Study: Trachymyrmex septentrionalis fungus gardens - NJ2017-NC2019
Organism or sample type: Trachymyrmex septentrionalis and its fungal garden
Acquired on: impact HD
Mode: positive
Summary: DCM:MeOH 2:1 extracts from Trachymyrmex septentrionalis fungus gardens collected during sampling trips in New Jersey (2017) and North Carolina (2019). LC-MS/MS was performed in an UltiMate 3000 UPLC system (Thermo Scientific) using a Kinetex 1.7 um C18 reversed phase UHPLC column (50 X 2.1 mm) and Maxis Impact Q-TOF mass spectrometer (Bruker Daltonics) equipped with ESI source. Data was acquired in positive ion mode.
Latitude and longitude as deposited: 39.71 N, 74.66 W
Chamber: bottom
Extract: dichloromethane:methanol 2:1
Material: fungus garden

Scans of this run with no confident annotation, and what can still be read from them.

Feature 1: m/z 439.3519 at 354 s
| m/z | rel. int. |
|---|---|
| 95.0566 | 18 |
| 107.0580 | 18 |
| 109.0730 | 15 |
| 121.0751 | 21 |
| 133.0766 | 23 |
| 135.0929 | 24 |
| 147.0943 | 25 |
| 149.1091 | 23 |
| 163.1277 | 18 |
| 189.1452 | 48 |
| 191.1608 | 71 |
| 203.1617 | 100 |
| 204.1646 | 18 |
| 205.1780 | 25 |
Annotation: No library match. No formula scored well.

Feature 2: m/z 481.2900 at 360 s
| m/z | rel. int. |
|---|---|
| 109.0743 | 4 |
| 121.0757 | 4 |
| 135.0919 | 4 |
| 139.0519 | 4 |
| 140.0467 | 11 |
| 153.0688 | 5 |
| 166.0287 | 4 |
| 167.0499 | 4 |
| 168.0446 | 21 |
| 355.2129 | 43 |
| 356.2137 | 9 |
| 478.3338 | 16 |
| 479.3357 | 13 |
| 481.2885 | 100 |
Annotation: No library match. No formula scored well. Low-mass fragments fit 135.0919 C8H11N2+, 121.0757 C7H9N2+.

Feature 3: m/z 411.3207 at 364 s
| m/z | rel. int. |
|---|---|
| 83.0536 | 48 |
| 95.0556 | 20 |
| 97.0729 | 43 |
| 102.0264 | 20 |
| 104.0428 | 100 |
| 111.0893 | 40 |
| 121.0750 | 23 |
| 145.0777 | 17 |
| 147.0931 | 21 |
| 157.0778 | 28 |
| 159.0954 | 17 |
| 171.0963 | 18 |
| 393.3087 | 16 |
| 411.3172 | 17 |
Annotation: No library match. No formula scored well. Neutral losses: H2O to 393.3087.

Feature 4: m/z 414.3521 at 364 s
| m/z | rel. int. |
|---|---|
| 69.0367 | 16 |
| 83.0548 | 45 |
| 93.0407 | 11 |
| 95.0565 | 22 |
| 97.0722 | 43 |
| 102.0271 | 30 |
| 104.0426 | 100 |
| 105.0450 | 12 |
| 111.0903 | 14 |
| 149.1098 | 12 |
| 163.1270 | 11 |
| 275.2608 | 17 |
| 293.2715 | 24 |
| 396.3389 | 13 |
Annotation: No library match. No formula scored well.

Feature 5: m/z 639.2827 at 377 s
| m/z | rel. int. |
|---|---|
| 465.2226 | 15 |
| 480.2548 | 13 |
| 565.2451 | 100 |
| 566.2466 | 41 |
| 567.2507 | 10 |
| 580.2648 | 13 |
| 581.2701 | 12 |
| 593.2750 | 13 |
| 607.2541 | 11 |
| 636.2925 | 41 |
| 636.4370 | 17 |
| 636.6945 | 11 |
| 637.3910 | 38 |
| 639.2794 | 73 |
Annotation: Ion formula probably C36H39N4O7+.

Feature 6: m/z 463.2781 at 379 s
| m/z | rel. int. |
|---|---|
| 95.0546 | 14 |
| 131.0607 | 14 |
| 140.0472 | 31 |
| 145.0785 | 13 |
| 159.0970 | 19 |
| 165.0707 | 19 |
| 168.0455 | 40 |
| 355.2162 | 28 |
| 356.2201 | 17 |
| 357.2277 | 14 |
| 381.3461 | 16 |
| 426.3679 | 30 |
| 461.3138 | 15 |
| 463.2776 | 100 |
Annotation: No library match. No formula scored well. Low-mass fragments fit 131.0607 C8H7N2+.

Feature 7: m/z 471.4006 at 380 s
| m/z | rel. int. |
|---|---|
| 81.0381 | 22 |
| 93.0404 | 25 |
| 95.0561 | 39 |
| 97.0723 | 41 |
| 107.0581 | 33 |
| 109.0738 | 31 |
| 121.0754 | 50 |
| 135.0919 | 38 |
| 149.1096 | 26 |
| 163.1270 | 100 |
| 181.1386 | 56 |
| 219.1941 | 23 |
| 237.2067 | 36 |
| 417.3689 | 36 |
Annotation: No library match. No formula scored well. Neutral losses: 3 H2O to 417.3689. Low-mass fragments fit 135.0919 C8H11N2+.

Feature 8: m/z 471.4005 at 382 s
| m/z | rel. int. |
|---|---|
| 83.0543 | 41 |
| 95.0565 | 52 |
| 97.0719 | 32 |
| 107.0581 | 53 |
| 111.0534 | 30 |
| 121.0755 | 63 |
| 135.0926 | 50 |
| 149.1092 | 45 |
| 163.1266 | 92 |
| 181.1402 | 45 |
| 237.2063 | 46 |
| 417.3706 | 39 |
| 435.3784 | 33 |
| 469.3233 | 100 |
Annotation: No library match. No formula scored well. Neutral losses: 2 H2O to 435.3784.

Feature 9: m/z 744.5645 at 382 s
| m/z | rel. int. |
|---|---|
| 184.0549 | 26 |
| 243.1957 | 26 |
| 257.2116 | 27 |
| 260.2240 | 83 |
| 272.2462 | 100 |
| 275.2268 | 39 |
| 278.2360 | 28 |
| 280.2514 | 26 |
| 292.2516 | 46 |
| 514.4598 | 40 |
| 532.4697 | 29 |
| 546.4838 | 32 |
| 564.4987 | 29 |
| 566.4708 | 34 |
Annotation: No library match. No formula scored well. Neutral losses: C6H12O6 to 564.4987.

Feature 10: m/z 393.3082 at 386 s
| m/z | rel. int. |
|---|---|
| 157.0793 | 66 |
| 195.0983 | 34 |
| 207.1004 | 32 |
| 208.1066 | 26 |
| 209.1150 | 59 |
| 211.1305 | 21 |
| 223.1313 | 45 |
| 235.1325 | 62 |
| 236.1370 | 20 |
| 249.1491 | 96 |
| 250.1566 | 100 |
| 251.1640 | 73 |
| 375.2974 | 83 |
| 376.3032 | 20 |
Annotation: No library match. No formula scored well. Neutral losses: H2O to 375.2974.

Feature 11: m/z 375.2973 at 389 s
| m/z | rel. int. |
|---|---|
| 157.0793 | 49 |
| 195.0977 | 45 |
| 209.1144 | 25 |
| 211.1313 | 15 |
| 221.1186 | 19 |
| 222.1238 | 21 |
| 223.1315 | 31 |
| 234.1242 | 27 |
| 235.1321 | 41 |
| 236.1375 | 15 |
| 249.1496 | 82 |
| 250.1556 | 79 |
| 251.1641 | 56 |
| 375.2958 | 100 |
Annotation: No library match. No formula scored well.

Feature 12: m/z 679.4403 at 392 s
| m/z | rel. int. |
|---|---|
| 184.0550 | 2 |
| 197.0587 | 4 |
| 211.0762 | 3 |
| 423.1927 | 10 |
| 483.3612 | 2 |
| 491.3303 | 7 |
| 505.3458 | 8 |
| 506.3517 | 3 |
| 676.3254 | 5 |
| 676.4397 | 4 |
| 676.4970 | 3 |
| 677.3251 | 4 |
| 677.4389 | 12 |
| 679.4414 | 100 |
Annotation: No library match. No formula scored well.

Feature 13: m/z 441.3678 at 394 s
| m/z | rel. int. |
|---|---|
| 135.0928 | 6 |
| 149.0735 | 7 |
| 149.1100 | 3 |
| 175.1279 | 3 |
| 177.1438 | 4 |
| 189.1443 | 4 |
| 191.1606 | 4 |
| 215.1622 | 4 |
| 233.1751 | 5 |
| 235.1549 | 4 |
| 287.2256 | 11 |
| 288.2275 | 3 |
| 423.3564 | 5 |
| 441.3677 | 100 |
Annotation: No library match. No formula scored well. Neutral losses: H2O to 423.3564.

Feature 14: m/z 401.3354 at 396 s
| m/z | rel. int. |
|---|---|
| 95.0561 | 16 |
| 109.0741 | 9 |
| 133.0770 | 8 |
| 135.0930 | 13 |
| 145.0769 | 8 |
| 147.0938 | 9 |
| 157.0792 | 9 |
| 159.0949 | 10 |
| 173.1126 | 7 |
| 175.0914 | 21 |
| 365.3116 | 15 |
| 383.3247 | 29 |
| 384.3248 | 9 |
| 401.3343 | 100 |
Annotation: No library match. No formula scored well. Neutral losses: H2O to 383.3247.

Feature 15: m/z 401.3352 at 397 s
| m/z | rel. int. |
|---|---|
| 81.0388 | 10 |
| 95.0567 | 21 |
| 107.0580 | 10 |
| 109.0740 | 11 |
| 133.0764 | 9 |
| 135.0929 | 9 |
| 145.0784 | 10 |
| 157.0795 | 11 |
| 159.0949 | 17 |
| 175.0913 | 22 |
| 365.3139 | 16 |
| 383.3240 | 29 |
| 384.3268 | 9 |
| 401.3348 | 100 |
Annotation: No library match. No formula scored well. Neutral losses: H2O to 383.3240, 2 H2O to 365.3139.

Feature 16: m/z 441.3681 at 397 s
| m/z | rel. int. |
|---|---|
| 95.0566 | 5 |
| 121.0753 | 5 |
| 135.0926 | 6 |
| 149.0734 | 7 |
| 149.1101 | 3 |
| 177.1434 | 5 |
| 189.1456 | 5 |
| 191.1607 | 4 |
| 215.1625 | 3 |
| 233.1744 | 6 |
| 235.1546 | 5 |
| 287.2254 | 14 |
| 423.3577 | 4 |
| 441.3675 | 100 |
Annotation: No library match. No formula scored well. Neutral losses: H2O to 423.3577.

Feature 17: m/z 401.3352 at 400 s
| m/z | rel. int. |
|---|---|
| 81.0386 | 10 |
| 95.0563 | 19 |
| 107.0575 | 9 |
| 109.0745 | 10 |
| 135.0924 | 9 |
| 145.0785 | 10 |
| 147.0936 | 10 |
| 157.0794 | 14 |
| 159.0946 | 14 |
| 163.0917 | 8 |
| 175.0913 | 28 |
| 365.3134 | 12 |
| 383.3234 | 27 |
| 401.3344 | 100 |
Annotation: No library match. No formula scored well. Neutral losses: H2O to 383.3234, 2 H2O to 365.3134.

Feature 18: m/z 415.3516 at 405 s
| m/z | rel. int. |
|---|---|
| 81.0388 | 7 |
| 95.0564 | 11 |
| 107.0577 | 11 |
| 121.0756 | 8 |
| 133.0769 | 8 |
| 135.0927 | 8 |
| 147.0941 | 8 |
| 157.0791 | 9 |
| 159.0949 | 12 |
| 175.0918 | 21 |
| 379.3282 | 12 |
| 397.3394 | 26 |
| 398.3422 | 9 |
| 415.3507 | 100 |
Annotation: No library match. No formula scored well. Neutral losses: H2O to 397.3394. Low-mass fragments fit 121.0756 C7H9N2+.

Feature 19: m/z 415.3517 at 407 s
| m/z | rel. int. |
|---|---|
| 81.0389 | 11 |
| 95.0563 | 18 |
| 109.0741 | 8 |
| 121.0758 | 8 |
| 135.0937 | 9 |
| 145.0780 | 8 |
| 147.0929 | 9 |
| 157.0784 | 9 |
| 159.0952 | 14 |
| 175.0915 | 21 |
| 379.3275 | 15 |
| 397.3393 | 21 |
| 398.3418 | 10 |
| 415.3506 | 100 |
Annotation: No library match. No formula scored well. Neutral losses: H2O to 397.3393. Low-mass fragments fit 121.0758 C7H9N2+.

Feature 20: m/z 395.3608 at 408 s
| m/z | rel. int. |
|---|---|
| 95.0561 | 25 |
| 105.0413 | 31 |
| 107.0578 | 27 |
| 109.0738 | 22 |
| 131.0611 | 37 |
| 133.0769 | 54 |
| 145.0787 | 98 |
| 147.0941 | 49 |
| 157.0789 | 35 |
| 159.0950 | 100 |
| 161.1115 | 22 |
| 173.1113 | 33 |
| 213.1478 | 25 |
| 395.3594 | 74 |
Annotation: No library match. No formula scored well.

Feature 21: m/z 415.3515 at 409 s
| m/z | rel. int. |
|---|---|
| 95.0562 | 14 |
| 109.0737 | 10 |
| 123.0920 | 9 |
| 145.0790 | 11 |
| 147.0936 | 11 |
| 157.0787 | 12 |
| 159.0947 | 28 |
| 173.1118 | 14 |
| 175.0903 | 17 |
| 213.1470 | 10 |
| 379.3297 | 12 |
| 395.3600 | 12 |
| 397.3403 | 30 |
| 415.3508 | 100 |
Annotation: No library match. No formula scored well. Neutral losses: H2O to 397.3403, 2 H2O to 379.3297. Low-mass fragments fit 123.0920 C7H11N2+.

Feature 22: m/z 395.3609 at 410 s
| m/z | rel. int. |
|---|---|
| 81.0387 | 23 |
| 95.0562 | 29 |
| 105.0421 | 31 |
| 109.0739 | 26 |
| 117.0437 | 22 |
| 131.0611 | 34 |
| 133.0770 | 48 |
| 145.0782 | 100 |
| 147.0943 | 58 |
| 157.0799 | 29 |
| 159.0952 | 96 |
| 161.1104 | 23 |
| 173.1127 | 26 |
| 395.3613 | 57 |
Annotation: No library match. No formula scored well.

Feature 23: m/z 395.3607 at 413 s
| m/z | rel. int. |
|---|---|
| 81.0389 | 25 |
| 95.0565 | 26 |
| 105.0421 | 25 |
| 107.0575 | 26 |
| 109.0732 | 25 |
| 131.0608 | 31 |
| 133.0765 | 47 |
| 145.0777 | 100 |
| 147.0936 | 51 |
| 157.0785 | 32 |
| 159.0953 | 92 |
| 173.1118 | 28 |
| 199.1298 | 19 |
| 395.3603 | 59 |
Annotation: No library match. No formula scored well. Low-mass fragments fit 131.0608 C8H7N2+.

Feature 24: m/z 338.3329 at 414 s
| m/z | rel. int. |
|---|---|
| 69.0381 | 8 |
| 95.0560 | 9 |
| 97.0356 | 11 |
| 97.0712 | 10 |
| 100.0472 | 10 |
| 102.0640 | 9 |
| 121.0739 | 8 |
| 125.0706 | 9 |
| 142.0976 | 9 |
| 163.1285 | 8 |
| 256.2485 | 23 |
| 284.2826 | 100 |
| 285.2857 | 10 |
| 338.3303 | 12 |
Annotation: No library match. No formula scored well. Low-mass fragments fit 125.0706 C6H9N2O+.

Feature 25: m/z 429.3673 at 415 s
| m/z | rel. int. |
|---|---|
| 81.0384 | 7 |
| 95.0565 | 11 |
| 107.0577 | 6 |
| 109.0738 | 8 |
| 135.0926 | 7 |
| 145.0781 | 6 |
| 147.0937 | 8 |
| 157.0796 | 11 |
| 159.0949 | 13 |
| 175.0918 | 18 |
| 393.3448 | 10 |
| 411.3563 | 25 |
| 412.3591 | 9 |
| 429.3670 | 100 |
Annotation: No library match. No formula scored well. Neutral losses: H2O to 411.3563, 2 H2O to 393.3448.

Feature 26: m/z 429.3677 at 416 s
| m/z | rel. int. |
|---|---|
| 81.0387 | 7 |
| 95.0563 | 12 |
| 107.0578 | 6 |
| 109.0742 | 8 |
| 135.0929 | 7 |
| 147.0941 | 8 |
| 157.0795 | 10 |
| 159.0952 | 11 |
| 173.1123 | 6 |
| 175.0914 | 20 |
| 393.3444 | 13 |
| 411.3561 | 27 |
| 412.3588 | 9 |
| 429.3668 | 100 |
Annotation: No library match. No formula scored well. Neutral losses: H2O to 411.3561.

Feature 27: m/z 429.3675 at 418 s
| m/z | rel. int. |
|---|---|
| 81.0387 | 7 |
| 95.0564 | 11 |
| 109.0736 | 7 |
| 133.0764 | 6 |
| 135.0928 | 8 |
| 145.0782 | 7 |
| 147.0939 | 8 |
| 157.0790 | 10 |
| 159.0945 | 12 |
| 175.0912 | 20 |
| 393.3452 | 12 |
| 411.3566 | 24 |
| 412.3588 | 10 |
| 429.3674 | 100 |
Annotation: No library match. No formula scored well. Neutral losses: H2O to 411.3566, 2 H2O to 393.3452.

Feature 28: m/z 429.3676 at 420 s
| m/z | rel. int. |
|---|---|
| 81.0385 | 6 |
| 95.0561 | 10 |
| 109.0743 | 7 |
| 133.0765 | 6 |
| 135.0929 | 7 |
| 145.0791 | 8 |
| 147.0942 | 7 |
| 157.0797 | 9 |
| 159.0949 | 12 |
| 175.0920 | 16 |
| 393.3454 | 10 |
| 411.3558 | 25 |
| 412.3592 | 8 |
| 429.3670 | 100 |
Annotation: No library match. No formula scored well. Neutral losses: H2O to 411.3558, 2 H2O to 393.3454.

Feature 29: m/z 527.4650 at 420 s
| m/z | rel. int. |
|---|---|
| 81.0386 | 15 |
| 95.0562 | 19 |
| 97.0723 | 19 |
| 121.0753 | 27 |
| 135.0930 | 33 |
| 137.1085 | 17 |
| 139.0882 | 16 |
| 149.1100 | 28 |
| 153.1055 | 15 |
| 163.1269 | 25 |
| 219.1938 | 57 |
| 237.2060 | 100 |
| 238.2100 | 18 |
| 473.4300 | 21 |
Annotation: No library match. No formula scored well.
